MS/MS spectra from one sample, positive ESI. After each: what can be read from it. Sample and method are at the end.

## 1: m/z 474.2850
STRONG (over 50%): 86.0971 [C5H12N+]
MEDIUM (15 to 50%): 474.2866 [C23H36N7O4+ (precursor)] 230.0774 [C6H10N6O4+•] 129.1026 [C6H13N2O+] 84.0814 [C5H10N+] 72.0816 [C4H10N+] 70.0659 [C4H8N+]
WEAK (up to 15%): 449.0385 361.1995 [C17H25N6O3+] 344.1727 [C17H22N5O3+] 343.1600 298.1682 [C16H20N5O+] 298.1378 247.1109 [C16H13N3+•] 246.1465 245.1871 [C12H25N2O3+] 230.1137 [C9H16N3O4+] 202.0821 [C7H12N3O4+] 201.1240 [C9H17N2O3+] 200.1389 185.0563 [C7H9N2O4+] 159.0916 [C10H11N2+] 157.1086 [C6H13N4O+] 143.1180 [C7H15N2O+] 140.0819 [C6H10N3O+] 136.0760 [C8H10NO+] 132.1021 [C6H14NO2+] 120.0813 [C8H10N+] 112.0875 [C5H10N3+] 110.0718 [C5H8N3+] 104.0532 102.0558 [C4H8NO2+] 88.0401 [C3H6NO2+] 87.0559 [C3H7N2O+] 84.0450 [C4H6NO+] 74.0608 [C3H8NO+]
Assignment: C23H36N7O4+; most likely C23H35N7O4 as [M+H]+. No structure assigned. Estimated probability 0.75. Eluted at 2.5 min.

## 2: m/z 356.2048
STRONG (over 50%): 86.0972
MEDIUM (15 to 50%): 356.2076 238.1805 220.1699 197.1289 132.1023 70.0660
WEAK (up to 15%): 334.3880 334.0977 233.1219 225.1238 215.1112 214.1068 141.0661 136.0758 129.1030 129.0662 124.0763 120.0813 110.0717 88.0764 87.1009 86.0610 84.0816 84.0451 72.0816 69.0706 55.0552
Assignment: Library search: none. Ranked ion formulas (unconfirmed): C16H31NNaO6+ (score 0.09, explains 74%). Small ions: 132.1023 C6H14NO2+, 129.1030 C6H13N2O+, 120.0813 C8H10N+, 88.0764 C4H10NO+, 86.0972 C5H12N+, 84.0816 C5H10N+, 84.0451 C4H6NO+, 72.0816 C4H10N+, 70.0660 C4H8N+. Often a marker: 86.0972 (leucine or isoleucine immonium), 70.0660 (proline immonium); isomers are possible. Eluted at 2.5 min.

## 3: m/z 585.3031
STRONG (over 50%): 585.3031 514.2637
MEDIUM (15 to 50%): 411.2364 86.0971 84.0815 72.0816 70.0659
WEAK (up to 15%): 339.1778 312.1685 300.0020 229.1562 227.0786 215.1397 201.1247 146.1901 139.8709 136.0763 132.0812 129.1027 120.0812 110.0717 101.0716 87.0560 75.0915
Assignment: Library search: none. No confident formula. Small ions: 136.0763 C8H10NO+, 132.0812 C9H10N+, 129.1027 C6H13N2O+, 120.0812 C8H10N+, 110.0717 C5H8N3+, 101.0716 C4H9N2O+, 87.0560 C3H7N2O+, 86.0971 C5H12N+, 84.0815 C5H10N+, 75.0915 C3H11N2+, 72.0816 C4H10N+, 70.0659 C4H8N+. Often a marker: 136.0763 (tyrosine immonium), 120.0812 (phenylalanine immonium), 86.0971 (leucine or isoleucine immonium); isomers are possible. Eluted at 2.8 min.

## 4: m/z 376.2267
STRONG (over 50%): 217.1371 86.0971
MEDIUM (15 to 50%): 245.1313 172.1156 120.0814 104.0535 70.0659
WEAK (up to 15%): 263.1409 245.1857 229.1551 196.9469 169.1339 136.0758 132.1019 129.1024 115.0858 110.0716 84.0815 72.0816 71.0863 69.0706 61.0117 56.0503
Assignment: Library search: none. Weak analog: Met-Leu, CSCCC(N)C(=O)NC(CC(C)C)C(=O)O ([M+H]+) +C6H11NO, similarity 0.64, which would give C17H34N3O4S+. Ranked ion formulas (unconfirmed): C17H34N3O4S+ (score 0.40, explains 84%). Small ions: 120.0814 C8H10N+, 86.0971 C5H12N+, 84.0815 C5H10N+, 70.0659 C4H8N+, 56.0503 C3H6N+. Often a marker: 120.0814 (phenylalanine immonium), 86.0971 (leucine or isoleucine immonium), 70.0659 (proline immonium); isomers are possible. Eluted at 2.8 min.

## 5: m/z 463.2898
STRONG (over 50%): 463.2909 [C22H40N4NaO5+ (precursor)] 86.0972 [C5H12N+]
MEDIUM (15 to 50%): 364.2208 [C17H31N3NaO4+ (loss of C5H9NO)] 267.1680 263.1407 [C14H19N2O3+] 138.0527 [C5H9NNaO2+] 120.0814 [C8H10N+] 84.0817 [C5H10N+] 72.0817 [C4H10N+] 70.0659 [C4H8N+]
WEAK (up to 15%): 350.2072 [C16H29N3NaO4+] 201.1243 [C9H17N2O3+] 173.1288 [C8H17N2O2+] 157.0971 [C7H13N2O2+] 136.0764 [C8H10NO+] 132.1024 [C6H14NO2+] 129.1027 [C6H13N2O+] 110.0721 [C5H8N3+] 104.0535 56.0503 [C3H6N+]
Assignment: C22H40N4NaO5+; most likely C22H40N4O5 as [M+Na]+. No structure assigned. Estimated probability 0.71. Eluted at 2.8 min.

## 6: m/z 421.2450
STRONG (over 50%): 421.2432 [C19H34N4NaO5+ (precursor)] 308.1583 [C13H23N3NaO4+] 120.0812 [C8H10N+] 86.0971 [C5H12N+]
MEDIUM (15 to 50%): 211.1060 [C8H16N2NaO3+] 129.1027 [C6H13N2O+] 84.0815 [C5H10N+] 72.0816 [C4H10N+] 70.0659 [C4H8N+]
WEAK (up to 15%): 342.2304 285.8018 265.1555 [C14H21N2O3+] 237.1244 [C12H17N2O3+] 219.1508 [C13H19N2O+] 157.1350 [C8H17N2O+] 138.0534 [C5H9NNaO2+] 136.0766 [C8H10NO+] 132.1028 [C6H14NO2+] 110.0723 [C5H8N3+] 102.0558 [C4H8NO2+] 91.9247 84.0455 [C4H6NO+] 73.9287 64.0869 54.0357
Assignment: C19H34N4NaO5+; most likely C19H34N4O5 as [M+Na]+. No structure assigned. Estimated probability 0.90. Eluted at 2.7 min.
Possible structures for C19H34N4O5 [M+Na]+ (probability): Ile-Gly-Leu-Pro, CCC(C)C(N)C(=O)NCC(=O)NC(CC(C)C)C(=O)N1CCCC1C(=O)O (7%); CCC(C)C(N)C(=O)NCC(=O)NC(C(=O)N1CCCC1C(=O)O)C(C)CC (in silico) (6%); CCC(C)C(NC(=O)CNC(=O)C(N)CC(C)C)C(=O)N1CCCC1C(=O)O (in silico) (3%); none of these (84%)

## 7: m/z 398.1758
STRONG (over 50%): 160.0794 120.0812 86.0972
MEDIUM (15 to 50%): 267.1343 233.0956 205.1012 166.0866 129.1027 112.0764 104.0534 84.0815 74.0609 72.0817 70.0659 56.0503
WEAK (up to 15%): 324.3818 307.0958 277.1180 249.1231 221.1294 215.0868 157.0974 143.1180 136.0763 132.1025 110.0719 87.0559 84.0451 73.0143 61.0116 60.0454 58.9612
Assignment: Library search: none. No confident formula. Small ions: 136.0763 C8H10NO+, 132.1025 C6H14NO2+, 129.1027 C6H13N2O+, 120.0812 C8H10N+, 112.0764 C6H10NO+, 110.0719 C5H8N3+, 87.0559 C3H7N2O+, 86.0972 C5H12N+, 84.0815 C5H10N+, 84.0451 C4H6NO+, 74.0609 C3H8NO+, 72.0817 C4H10N+, 70.0659 C4H8N+, 56.0503 C3H6N+. Often a marker: 120.0812 (phenylalanine immonium), 86.0972 (leucine or isoleucine immonium), 84.0815 (lysine or pipecolate immonium); isomers are possible. Eluted at 2.6 min.

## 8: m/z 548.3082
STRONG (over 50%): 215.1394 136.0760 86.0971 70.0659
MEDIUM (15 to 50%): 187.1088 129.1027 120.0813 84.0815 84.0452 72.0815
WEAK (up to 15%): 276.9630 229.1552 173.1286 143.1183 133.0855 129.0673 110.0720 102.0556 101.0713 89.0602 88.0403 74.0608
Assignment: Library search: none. Ranked ion formulas (unconfirmed): C27H42N5O7+ (score 0.11, explains 100%). Small ions: 143.1183 C7H15N2O+, 136.0760 C8H10NO+, 129.1027 C6H13N2O+, 120.0813 C8H10N+, 102.0556 C4H8NO2+, 101.0713 C4H9N2O+, 89.0602 C4H9O2+, 88.0403 C3H6NO2+, 86.0971 C5H12N+, 84.0815 C5H10N+, 84.0452 C4H6NO+, 74.0608 C3H8NO+, 72.0815 C4H10N+, 70.0659 C4H8N+. Often a marker: 136.0760 (tyrosine immonium), 120.0813 (phenylalanine immonium), 86.0971 (leucine or isoleucine immonium); isomers are possible. Eluted at 2.8 min.

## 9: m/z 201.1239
STRONG (over 50%): 173.1288 [C8H17N2O2+ (loss of CO)] 86.0972 [C5H12N+]
MEDIUM (15 to 50%): 128.1075 [C7H14NO+ (loss of C2H3NO2)] 87.0560 [C3H7N2O+] 60.0453 [C2H6NO+]
WEAK (up to 15%): 201.1253 [C9H17N2O3+ (precursor)] 156.1025 [C8H14NO2+ (loss of CH3NO)] 155.9759 142.1059 141.1024 138.0915 123.0633 110.0967 105.0666 98.0243 96.0812 88.0400 87.1003 72.0815 69.0708 [C5H9+]
Assignment: C9H17N2O3+; most likely C9H16N2O3 as [M+H]+. No structure assigned. Likely class: Carboxylic acids and derivatives. Estimated probability 0.88. Eluted at 2.5 min.
Possible structures for C9H16N2O3 [M+H]+ (probability): Cyclo-(Ile-Ser), CCC(C)C1NC(=O)C(CO)NC1=O (27%); CC(C)CC1N=C(O)C(CO)N=C1O (19%); none of these (54%)

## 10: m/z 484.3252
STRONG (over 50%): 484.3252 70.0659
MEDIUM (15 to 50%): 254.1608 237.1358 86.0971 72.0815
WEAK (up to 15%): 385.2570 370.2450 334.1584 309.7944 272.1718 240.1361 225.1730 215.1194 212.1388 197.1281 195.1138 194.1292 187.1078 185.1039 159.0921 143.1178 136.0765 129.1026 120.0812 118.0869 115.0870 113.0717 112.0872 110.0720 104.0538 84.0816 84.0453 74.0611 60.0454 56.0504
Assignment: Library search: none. No confident formula. Small ions: 159.0921 C10H11N2+, 136.0765 C8H10NO+, 129.1026 C6H13N2O+, 120.0812 C8H10N+, 118.0869 C5H12NO2+, 115.0870 C5H11N2O+, 113.0717 C5H9N2O+, 112.0872 C5H10N3+, 86.0971 C5H12N+, 84.0816 C5H10N+, 84.0453 C4H6NO+, 72.0815 C4H10N+, 70.0659 C4H8N+, 56.0504 C3H6N+. Often a marker: 136.0765 (tyrosine immonium), 120.0812 (phenylalanine immonium), 86.0971 (leucine or isoleucine immonium); isomers are possible. Eluted at 2.5 min.

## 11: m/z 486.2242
STRONG (over 50%): 345.1452 [C18H21N2O5+]
MEDIUM (15 to 50%): 486.2284 [C25H32N3O7+ (precursor)] 349.1401 [C17H21N2O6+] 332.1130 [C17H18NO6+] 314.1036 [C17H16NO5+] 138.0916 [C8H12NO+] 129.1028 [C6H13N2O+] 86.0971 [C5H12N+] 84.0816 [C5H10N+] 70.0659 [C4H8N+]
WEAK (up to 15%): 347.1251 [C17H19N2O6+] 331.1308 [C17H19N2O5+] 327.1344 [C18H19N2O4+] 309.1237 296.0922 [C17H14NO4+] 286.1089 [C16H16NO4+] 272.0929 [C15H14NO4+] 268.0976 [C16H14NO3+] 254.0810 [C15H12NO3+] 245.1325 229.1558 [C11H21N2O3+] 213.1621 182.0806 168.0658 [C8H10NO3+] 159.0918 136.0758 [C8H10NO+] 132.1018 125.1667 124.0762 [C7H10NO+] 120.0815 [C8H10N+] 113.0714 110.0716 [C5H8N3+] 108.0453 [C6H6NO+] 102.0554 [C4H8NO2+] 84.0454 [C4H6NO+] 72.0817 [C4H10N+]
Assignment: Best ion formula, uncertain: C25H32N3O7+. Estimated probability 0.53. Eluted at 2.7 min.

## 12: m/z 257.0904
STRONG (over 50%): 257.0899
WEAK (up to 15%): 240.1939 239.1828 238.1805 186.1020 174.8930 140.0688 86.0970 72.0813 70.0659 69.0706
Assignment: Ion formula C12H14N2NaO3+; adduct and structure open. Another ion of the same compound would help confirm this. Eluted at 2.7 min.

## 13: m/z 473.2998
STRONG (over 50%): 86.0972 [C5H12N+]
MEDIUM (15 to 50%): 243.1342 [C11H19N2O4+] 231.1706 [C11H23N2O3+] 215.1393 [C10H19N2O3+] 72.0816 [C4H10N+] 70.0659 [C4H8N+]
WEAK (up to 15%): 396.4309 342.2020 247.1123 [C18H15O+] 245.1862 [C12H25N2O3+] 229.1555 [C11H21N2O3+] 229.1185 [C10H17N2O4+] 225.1237 213.1606 201.1249 [C9H17N2O3+] 199.1813 197.1292 [C10H17N2O2+] 194.9579 185.1653 [C10H21N2O+] 169.1344 [C9H17N2O+] 153.0935 136.0761 [C8H10NO+] 132.1023 [C6H14NO2+] 129.1030 [C6H13N2O+] 129.0674 126.9492 120.0815 [C8H10N+] 110.0719 [C5H8N3+] 102.0557 [C4H8NO2+] 84.0816 [C5H10N+] 84.0454 [C4H6NO+] 56.0503 52.9334
Assignment: C22H41N4O7+; most likely C22H40N4O7 as [M+H]+. No structure assigned. Estimated probability 0.72. Eluted at 2.8 min.

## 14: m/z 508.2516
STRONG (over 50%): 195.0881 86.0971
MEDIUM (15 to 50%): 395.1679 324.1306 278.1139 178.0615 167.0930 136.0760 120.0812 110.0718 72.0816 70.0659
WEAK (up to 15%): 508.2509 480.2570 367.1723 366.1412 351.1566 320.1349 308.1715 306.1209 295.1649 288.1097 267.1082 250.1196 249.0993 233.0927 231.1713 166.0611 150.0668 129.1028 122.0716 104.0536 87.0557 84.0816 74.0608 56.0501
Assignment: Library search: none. Ranked ion formulas (unconfirmed): C22H34N7O7+ (score 0.10, explains 100%). Small ions: 166.0611 C7H8N3O2+, 136.0760 C8H10NO+, 129.1028 C6H13N2O+, 122.0716 C6H8N3+, 120.0812 C8H10N+, 110.0718 C5H8N3+, 86.0971 C5H12N+, 84.0816 C5H10N+, 72.0816 C4H10N+, 70.0659 C4H8N+. Often a marker: 136.0760 (tyrosine immonium), 120.0812 (phenylalanine immonium), 110.0718 (histidine immonium); isomers are possible. Eluted at 2.6 min.

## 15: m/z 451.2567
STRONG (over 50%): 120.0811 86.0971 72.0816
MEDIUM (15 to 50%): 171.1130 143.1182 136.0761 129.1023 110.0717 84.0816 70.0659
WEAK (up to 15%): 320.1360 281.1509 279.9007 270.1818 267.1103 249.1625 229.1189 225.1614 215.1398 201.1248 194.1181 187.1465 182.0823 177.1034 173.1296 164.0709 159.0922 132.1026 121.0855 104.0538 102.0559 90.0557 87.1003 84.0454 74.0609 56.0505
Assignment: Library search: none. No confident formula. Small ions: 159.0922 C10H11N2+, 143.1182 C7H15N2O+, 136.0761 C8H10NO+, 132.1026 C6H14NO2+, 120.0811 C8H10N+, 110.0717 C5H8N3+, 102.0559 C4H8NO2+, 86.0971 C5H12N+, 84.0816 C5H10N+, 84.0454 C4H6NO+, 74.0609 C3H8NO+, 72.0816 C4H10N+, 70.0659 C4H8N+. Often a marker: 136.0761 (tyrosine immonium), 120.0811 (phenylalanine immonium), 110.0717 (histidine immonium); isomers are possible. Eluted at 2.6 min.

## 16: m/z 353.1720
STRONG (over 50%): 199.0842 [C9H13NO4+•] 184.0608 [C8H10NO4+]
MEDIUM (15 to 50%): 198.0756 196.0975 [C10H14NO3+] 166.0506 [C8H8NO3+] 138.0917 [C8H12NO+] 138.0552 [C7H8NO2+] 120.0811 [C8H10N+] 86.0972 [C5H12N+] 70.0659 [C4H8N+]
WEAK (up to 15%): 309.7579 235.1448 [C13H19N2O2+] 206.0995 205.0975 [C11H13N2O2+] 189.0746 180.0658 [C9H10NO3+] 152.0710 [C8H10NO2+] 136.0757 [C8H10NO+] 129.1029 [C6H13N2O+] 124.0760 [C7H10NO+] 121.0843 84.0814 [C5H10N+] 72.0815 [C4H10N+] 60.0451 [C2H6NO+] 59.0504
Assignment: Best ion formula, uncertain: C17H25N2O6+. Another ion of the same compound would help confirm this. Estimated probability 0.53. Eluted at 2.8 min.

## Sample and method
Species: Homo sapiens
Mass spectrometer: Q Exactive
Method: C18 reverse phase, ESI positive, Q Exactive
Clinical group: rheumatoid arthritis
Material: feces
Time: visit T3
Extract: methanol-water (1:1)
Treatment: anti-inflammatory diet
Title: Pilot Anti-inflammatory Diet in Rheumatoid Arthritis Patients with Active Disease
